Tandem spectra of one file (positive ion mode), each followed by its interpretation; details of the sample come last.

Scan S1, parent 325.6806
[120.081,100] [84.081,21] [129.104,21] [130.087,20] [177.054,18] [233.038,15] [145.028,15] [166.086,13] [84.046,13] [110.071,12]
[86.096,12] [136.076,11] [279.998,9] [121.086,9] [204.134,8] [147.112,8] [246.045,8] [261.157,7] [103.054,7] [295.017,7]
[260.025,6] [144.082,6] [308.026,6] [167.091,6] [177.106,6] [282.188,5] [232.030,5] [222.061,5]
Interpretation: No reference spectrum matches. No confident formula. Small ions: 120.081 C8H10N+, 110.071 C5H8N3+, 103.054 C8H7+, 86.096 C5H12N+, 84.081 C5H10N+. Often a marker: 120.081 (phenylalanine immonium), 84.081 (lysine or pipecolate immonium); isomers are possible. Observed at 188 s.

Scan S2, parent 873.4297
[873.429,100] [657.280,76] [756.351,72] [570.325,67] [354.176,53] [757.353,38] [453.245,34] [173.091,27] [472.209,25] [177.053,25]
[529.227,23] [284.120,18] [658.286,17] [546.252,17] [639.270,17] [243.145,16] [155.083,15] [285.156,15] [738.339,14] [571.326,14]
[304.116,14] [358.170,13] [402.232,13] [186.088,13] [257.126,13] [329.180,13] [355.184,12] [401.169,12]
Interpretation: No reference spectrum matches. No confident formula. Observed at 202 s.

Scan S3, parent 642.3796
[187.108,100][C8H15N2O3+] [325.189,56] [242.151,48][C11H20N3O3+] [343.199,45] [129.103,35][C6H13N2O+] [214.156,28][C10H20N3O2+] [197.130,26][C10H17N2O2+] [438.272,26] [326.177,25][C20H24NO3+] [586.330,25]
[343.166,23][C19H23N2O4+] [414.235,22][C18H32N5O6+] [225.124,22][C11H17N2O3+] [86.096,21][C5H12N+] [212.105,20][C9H14N3O3+] [201.123,20] [456.283,16][C21H38N5O6+] [307.179,16] [230.115,15] [224.141,15][C13H20O3+•]
[196.144,13][C10H18N3O+] [173.094,13][C7H13N2O3+] [155.082,13][C7H11N2O2+] [189.090,13][C8H9N6+] [136.076,12][C8H10NO+] [116.071,12][C5H10NO2+] [70.066,12] [344.196,12]
Interpretation: Ion C29H52N7O9+, likely [M+H]+ of C29H51N7O9; structure open. Observed at 227 s.

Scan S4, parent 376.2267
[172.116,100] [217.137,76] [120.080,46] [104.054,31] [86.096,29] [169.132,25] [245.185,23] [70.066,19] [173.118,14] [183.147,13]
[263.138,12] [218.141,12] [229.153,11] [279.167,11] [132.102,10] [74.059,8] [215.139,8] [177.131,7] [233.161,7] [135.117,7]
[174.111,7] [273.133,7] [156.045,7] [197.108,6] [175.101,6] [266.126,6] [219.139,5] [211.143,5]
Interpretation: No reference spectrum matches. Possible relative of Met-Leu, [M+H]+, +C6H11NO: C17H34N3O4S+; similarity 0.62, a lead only. Formula candidates: C17H34N3O4S+ (score 0.15, explains 71%). Small ions: 135.117 C10H15+, 120.080 C8H10N+, 86.096 C5H12N+, 70.066 C4H8N+. Often a marker: 120.080 (phenylalanine immonium), 86.096 (leucine or isoleucine immonium), 70.066 (proline immonium); isomers are possible. Observed at 233 s.

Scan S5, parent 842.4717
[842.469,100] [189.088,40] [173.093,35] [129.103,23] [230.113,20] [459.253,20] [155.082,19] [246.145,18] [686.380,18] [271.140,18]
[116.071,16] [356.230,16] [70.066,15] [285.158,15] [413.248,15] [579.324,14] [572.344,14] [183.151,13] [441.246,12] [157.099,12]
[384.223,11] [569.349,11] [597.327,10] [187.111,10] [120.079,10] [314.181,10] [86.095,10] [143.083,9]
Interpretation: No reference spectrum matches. No confident formula. Small ions: 129.103 C6H13N2O+, 116.071 C5H10NO2+. Observed at 238 s.

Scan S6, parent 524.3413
[150.059,100][C5H12NO2S+] [339.267,77] [488.319,73][C29H46NO3S+ loss of 2 H2O] [449.258,50][C25H39NO4S+•] [321.257,44] [431.249,35] [489.320,30] [215.180,19][C16H23+] [211.148,19][C16H19+] [322.260,19]
[133.033,17][C5H9O2S+] [135.117,17][C10H15+] [147.117,15][C11H15+] [159.117,15][C12H15+] [229.158,14] [133.103,12] [225.166,12] [107.084,11] [232.102,11][C10H18NO3S+] [489.202,11]
[239.177,11] [119.086,11][C9H11+] [95.088,11] [450.263,10] [340.267,10] [161.131,10] [440.320,10][C25H46NO3S+ loss of C4H4O2] [490.316,9]
Interpretation: Ion C29H50NO5S+, likely [M+H]+ of C29H49NO5S; structure open. Likely class: Steroids and steroid derivatives. Observed at 376 s.

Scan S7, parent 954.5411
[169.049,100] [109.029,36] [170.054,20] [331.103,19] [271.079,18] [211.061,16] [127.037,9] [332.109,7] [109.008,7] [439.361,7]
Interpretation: Best ion formula, uncertain: C49H80NO17+. Another ion of the same compound would help confirm this. Observed at 415 s.

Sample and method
Species: Acinonyx jubatus
MS platform: maXis
Study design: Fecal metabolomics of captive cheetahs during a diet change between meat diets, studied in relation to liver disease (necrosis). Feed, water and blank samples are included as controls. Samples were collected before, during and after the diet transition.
Sample: method: C18 positive ESI maXis; treatment: diet change to new meat diet; health: unhealthy; time: Pre-transition; material: feces
Dataset: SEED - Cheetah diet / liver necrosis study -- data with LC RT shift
